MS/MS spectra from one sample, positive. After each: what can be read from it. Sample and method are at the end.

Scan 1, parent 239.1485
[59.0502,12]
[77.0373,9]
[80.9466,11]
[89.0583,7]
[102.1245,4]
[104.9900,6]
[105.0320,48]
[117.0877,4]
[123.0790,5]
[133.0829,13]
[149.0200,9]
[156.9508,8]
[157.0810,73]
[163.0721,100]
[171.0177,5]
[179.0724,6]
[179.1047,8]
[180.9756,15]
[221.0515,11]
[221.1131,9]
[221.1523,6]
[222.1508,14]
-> Ion formula probably C10H23O6+. This spectrum alone may not be enough to confirm it. Observed at 23 s.

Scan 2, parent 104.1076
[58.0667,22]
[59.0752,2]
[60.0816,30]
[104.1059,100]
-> Losses from the precursor: C2H6O to 58.0667. Ion formula probably C5H14NO+. Possibly formed in the source. Confidence 0.81. Observed at 24 s.

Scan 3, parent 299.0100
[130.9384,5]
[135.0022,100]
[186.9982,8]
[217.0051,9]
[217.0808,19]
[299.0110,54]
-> Tentative formulas, best first: C7H12N2O7PS+, score 0.10. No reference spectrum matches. Observed at 24 s.

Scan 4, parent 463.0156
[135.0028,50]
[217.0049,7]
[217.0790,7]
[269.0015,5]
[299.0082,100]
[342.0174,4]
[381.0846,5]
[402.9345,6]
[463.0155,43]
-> Tentative formulas, best first: C11H17N2O14P2+, score 0.18. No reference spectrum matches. Observed at 25 s.

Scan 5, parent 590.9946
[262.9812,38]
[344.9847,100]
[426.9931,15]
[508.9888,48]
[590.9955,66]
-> Reads as inorganic or metal-containing ion. Confidence 0.80. Observed at 25 s.

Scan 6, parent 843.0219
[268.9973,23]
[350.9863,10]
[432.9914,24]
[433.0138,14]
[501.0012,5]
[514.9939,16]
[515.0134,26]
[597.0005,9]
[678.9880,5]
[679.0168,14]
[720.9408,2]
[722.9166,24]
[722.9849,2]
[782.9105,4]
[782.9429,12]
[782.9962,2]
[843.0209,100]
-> Likely salt cluster ion: C20H30O20Na11+. This scan alone may not settle the call. Confidence 0.80. Observed at 26 s.

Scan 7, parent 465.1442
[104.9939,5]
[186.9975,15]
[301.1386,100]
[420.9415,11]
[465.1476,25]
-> Tentative formulas, best first: C20H25N4O7S+, score 0.40. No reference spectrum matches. Observed at 29 s.

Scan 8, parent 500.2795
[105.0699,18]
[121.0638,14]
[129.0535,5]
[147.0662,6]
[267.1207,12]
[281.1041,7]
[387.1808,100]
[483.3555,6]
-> Low-mass fragments fit 105.0699 C8H9+. Tentative formulas, best first: C25H43NO7P+, score 0.10. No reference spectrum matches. Observed at 33 s.

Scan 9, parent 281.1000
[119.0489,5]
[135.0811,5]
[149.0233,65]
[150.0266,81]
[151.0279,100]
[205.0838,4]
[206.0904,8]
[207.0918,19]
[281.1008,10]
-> Low-mass fragments fit 135.0811 C9H11O+. No confident formula. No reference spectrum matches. Observed at 34 s.

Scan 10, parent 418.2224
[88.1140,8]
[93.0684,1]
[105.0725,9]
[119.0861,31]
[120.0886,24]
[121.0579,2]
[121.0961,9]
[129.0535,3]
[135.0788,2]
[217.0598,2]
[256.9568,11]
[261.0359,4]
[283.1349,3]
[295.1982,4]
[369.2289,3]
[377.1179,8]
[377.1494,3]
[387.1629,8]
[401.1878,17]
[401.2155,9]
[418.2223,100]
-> Low-mass fragments fit 121.0961 C4H13N2O2+, 119.0861 C9H11+. No confident formula. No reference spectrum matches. Observed at 40 s.

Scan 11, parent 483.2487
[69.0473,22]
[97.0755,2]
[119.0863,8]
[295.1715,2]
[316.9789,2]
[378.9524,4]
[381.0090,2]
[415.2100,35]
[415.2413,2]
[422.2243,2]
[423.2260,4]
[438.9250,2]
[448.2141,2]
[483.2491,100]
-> Losses from the precursor: C2H4O2 to 423.2260. Low-mass fragments fit 119.0863 C9H11+, 97.0755 C5H9N2+. No confident formula. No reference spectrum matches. Observed at 41 s.

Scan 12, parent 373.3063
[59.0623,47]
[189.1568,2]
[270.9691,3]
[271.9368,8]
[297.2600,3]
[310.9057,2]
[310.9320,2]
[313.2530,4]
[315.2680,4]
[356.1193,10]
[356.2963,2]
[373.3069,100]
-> Ion formula probably C20H41N2O4+. Another ion of the same compound would help confirm this. Observed at 51 s.

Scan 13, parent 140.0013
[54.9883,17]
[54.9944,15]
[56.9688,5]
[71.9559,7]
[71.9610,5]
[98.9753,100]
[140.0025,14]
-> Reads as inorganic or metal-containing ion. Confidence 0.80. Observed at 57 s.

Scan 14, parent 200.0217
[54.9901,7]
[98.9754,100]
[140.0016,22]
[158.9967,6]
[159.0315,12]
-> Likely calcium adduct ion: CaC6H10NO4+. Confidence 0.80. Observed at 59 s.

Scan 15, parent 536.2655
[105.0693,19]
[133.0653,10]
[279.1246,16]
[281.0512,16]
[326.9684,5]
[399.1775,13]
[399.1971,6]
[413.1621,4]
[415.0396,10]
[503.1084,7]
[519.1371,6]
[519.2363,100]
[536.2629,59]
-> Losses from the precursor: NH3 to 519.2363. Tentative formulas, best first: C31H38NO7+, score 0.27; C28H42NO7S+, score 0.14. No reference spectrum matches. Observed at 68 s.

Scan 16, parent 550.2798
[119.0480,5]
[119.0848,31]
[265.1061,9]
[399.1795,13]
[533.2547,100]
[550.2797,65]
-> Losses from the precursor: NH3 to 533.2547. Fragments: 533.2547 C32H37O7+, 119.0848 C9H11+. Ion formula probably C32H40NO7+. Confidence 0.58. Observed at 76 s.

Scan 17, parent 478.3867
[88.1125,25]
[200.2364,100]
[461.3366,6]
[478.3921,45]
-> Low-mass fragments fit 88.1125 C5H14N+. Tentative formulas, best first: C29H52NO4+, score 0.46. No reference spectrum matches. Observed at 85 s.

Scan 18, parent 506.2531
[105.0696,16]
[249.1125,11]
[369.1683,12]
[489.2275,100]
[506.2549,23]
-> Losses from the precursor: NH3 to 489.2275. Fragments: 489.2275 C30H33O6+, 369.1683 C22H25O5+, 249.1125 C14H17O4+, 105.0696 C8H9+. Ion formula probably C30H36NO6+. Confidence 0.57. Observed at 87 s.

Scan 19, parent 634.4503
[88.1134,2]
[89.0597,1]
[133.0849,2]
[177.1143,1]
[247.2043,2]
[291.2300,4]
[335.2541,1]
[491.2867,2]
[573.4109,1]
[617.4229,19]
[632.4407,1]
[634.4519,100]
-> Losses from the precursor: NH3 to 617.4229. Fragments: 617.4229 C33H61O10+, 491.2867 C24H43O10+, 291.2300 C19H31O2+. Tentatively Nonoxynol-9, CCCCCCCCCc1ccc(OCCOCCOCCOCCOCCOCCOCCOCCOCCO)cc1 (C33H60O10, [M+NH4]+). Class: Phenol ethers. Confidence 0.64. Observed at 90 s.
Candidates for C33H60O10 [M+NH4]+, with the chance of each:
- 0.64 Nonoxynol-9, CCCCCCCCCc1ccc(OCCOCCOCCOCCOCCOCCOCCOCCOCCO)cc1
- 0.07 CCC(C)CCC(CC)c1ccc(OCCOCCOCCOCCOCCOCCOCCOCCOCCO)cc1
- 0.06 CCC(C)CC(C)(CC)c1ccc(OCCOCCOCCOCCOCCOCCOCCOCCOCCO)cc1
- 0.04 CCCCCCC(C)(C)c1ccc(OCCOCCOCCOCCOCCOCCOCCOCCOCCO)cc1
- 0.19 not listed

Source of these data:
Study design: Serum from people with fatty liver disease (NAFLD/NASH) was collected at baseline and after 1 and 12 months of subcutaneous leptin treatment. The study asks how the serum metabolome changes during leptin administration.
Run type: standard
Method: positive mode QTOF
Material: lipid standards
Dataset: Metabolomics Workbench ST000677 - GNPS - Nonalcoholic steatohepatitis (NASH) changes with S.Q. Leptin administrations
